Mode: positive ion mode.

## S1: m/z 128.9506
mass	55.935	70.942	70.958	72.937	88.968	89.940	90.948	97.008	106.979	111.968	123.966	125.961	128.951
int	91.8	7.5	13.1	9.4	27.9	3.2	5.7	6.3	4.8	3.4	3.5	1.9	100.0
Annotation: Reads as inorganic or metal-containing ion. Confidence 0.80. Retention 0.1 min.

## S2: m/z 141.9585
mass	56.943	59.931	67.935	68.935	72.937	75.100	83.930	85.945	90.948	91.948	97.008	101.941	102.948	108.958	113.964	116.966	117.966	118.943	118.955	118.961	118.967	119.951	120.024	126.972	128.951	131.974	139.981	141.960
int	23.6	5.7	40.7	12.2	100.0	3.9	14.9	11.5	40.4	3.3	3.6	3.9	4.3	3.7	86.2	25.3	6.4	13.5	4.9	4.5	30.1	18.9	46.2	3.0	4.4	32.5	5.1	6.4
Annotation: Reads as inorganic or metal-containing ion. Confidence 0.80. Retention 0.1 min.

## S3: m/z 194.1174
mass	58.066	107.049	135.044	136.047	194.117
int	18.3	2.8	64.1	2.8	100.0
ann	C3H8N+	C7H7O+	C8H7O2+	-	C11H16NO2+ precursor
Annotation: [M]+ of C11H16NO2; best candidate, uncertain: (4-carboxyphenyl)methyl-trimethylazanium, C[N+](C)(C)Cc1ccc(C(=O)O)cc1. Confidence 0.58. Retention 0.1 min.
Candidates for C11H16NO2 [M]+, with the chance of each: (4-carboxyphenyl)methyl-trimethylazanium, C[N+](C)(C)Cc1ccc(C(=O)O)cc1, p=0.58 | (3-carboxyphenyl)methyl-trimethylazanium, C[N+](C)(C)Cc1cccc(C(=O)O)c1, p=0.06 | none of these, p=0.36

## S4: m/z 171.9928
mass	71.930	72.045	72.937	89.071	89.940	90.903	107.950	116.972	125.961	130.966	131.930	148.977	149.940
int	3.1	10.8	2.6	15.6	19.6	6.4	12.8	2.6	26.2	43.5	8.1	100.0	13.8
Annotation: Reads as inorganic or metal-containing ion. Confidence 0.80. Retention 0.1 min.

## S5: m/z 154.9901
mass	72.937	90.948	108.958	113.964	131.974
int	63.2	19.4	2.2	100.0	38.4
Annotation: Reads as inorganic or metal-containing ion. Confidence 0.80. Retention 0.1 min.

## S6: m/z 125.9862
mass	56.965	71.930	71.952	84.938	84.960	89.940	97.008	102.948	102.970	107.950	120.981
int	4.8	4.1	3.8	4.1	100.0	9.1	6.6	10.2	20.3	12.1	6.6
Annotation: Reads as inorganic or metal-containing ion. Confidence 0.80. Retention 0.1 min.

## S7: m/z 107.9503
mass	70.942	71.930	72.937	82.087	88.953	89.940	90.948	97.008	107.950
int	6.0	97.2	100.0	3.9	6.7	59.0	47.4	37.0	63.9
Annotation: Reads as inorganic or metal-containing ion. Confidence 0.80. Retention 0.1 min.

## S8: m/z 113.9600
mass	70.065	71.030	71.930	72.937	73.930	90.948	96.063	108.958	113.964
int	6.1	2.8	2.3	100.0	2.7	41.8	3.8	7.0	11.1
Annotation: Reads as inorganic or metal-containing ion. Confidence 0.80. Retention 0.2 min.

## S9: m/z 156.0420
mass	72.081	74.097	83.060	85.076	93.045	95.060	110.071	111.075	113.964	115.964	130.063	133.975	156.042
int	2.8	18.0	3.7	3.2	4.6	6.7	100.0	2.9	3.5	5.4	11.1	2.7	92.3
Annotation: Reads as inorganic or metal-containing ion. A better scan would help confirm this. Confidence 0.78. Retention 0.2 min.

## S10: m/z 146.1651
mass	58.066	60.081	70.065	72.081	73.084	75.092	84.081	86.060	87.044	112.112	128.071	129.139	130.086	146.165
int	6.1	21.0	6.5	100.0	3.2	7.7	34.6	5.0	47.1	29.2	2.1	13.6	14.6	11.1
ann	C3H8N+	C3H10N+	C4H8N+	C4H10N+	-	C3H11N2+	-	-	-	-	-	C7H17N2+	-	C7H20N3+ precursor
Annotation: Likely spermidine, NCCCCNCCCN (C7H19N3, [M+H]+). Likely class: Organonitrogen compounds. Confidence 0.90. Retention 0.2 min.
Candidates for C7H19N3 [M+H]+, with the chance of each: spermidine, NCCCCNCCCN, p=0.90 | none of these, p=0.10

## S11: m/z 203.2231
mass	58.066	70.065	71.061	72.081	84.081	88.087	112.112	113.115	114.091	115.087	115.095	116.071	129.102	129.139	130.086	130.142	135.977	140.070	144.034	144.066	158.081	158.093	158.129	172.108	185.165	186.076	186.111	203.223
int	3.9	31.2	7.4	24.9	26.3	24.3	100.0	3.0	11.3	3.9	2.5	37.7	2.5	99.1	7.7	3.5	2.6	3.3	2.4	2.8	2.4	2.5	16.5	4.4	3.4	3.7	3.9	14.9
ann	-	C4H8N+	C3H7N2+	C4H10N+	C5H10N+	C3H10N3+	-	-	-	-	-	-	-	C7H17N2+	-	-	-	-	-	-	-	-	-	-	-	-	-	C10H27N4+ precursor
Annotation: Likely Spermine, NCCCNCCCCNCCCN (C10H26N4, [M+H]+). Likely class: Organonitrogen compounds. Confidence 0.85. Retention 0.2 min.
Candidates for C10H26N4 [M+H]+, with the chance of each: Spermine, NCCCNCCCCNCCCN, p=0.85 | none of these, p=0.15

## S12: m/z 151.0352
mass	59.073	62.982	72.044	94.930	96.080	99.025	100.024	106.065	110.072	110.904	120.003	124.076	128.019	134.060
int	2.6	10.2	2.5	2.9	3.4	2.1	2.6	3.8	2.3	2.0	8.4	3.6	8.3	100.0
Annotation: Reads as magnesium adduct ion (MgC5H7N2O2+). A better scan would help confirm this. Confidence 0.77. Retention 0.2 min.

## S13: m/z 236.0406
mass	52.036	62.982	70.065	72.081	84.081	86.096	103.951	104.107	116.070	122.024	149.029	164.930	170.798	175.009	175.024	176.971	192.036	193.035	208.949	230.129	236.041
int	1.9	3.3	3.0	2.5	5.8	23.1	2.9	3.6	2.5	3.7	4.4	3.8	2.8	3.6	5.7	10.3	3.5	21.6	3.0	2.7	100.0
ann	-	-	C4H8N+	C4H10N+	C5H10N+	C5H12N+	-	-	C5H10NO2+	C6H4NO2+	-	-	-	-	C5H9KN2NaO+	-	-	C5H11KN2NaO2+	-	-	C6H12KN3NaO3+ precursor
Annotation: Tentative composition C6H12KN3NaO3+. This ion alone may not settle the call. Confidence 0.82. Retention 0.3 min.

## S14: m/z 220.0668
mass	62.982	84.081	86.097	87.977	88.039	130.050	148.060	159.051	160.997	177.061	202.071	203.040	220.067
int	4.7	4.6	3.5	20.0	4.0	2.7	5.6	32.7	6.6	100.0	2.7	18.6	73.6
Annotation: Precursor loses NH3 to 203.040, HNCO to 177.061. Retention 0.3 min.

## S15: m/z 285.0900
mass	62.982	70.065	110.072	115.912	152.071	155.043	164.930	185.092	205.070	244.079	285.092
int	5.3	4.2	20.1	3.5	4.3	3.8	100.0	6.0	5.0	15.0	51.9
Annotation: Tentative composition C12H17N2O4S+. This spectrum alone may not be enough to confirm it. Some main peaks are unassigned, so the spectrum may be mixed. Retention 0.3 min.

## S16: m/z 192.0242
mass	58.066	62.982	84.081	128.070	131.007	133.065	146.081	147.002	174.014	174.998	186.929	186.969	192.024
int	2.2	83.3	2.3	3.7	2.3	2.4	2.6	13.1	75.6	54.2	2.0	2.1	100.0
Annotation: Precursor loses NH3 to 174.998, H2O to 174.014, CH3NO to 147.002, C5H7NO3 to 62.982. Retention 0.3 min.

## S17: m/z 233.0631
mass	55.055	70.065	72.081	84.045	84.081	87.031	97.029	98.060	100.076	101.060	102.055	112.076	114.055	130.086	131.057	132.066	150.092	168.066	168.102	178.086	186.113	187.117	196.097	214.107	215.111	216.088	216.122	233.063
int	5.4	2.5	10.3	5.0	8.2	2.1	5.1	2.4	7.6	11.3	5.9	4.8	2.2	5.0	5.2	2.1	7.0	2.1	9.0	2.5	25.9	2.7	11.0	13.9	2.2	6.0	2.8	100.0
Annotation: By mass alone: 168.066 C8H10NO3+, 114.055 C5H8NO2+, 112.076 C6H10NO+, 102.055 C4H8NO2+, 101.060 C5H9O2+, 98.060 C5H8NO+, 97.029 C5H5O2+, 84.045 C4H6NO+, 70.065 C4H8N+, 55.055 C4H7+. Retention 0.3 min.

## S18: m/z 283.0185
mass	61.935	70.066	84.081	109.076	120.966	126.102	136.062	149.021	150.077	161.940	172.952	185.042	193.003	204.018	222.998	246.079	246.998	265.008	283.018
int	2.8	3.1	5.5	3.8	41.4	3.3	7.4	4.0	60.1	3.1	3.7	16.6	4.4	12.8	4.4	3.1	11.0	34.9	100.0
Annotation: Likely formula C6H13O9P ([M+Na]+, ion C6H13NaO9P+). Retention 0.3 min.

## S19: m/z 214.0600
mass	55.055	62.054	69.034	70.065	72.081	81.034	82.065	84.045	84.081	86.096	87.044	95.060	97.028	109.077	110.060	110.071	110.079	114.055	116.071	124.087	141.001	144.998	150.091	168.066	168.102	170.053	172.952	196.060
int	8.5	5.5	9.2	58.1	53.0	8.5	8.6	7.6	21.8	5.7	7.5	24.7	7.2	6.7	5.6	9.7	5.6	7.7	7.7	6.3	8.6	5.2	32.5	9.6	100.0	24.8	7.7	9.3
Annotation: By mass alone: 168.066 C8H10NO3+, 110.071 C5H8N3+, 110.060 C6H8NO+, 97.028 C5H5O2+, 95.060 C5H7N2+, 84.045 C4H6NO+, 82.065 C5H8N+, 81.034 C5H5O+, 69.034 C4H5O+, 55.055 C4H7+. Retention 0.3 min.

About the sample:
Organism or sample type: Rattus
Mass spectrometer: Q Exactive
Study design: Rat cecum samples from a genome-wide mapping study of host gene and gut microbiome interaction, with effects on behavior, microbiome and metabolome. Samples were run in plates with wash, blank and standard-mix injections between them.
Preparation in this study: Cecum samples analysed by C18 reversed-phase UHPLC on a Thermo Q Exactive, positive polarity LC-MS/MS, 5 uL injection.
Material: cecum
Method: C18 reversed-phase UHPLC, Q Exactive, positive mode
Title: SEED - Rat Cecum
Tags: SEED, CMI, rat, cecum
Accession: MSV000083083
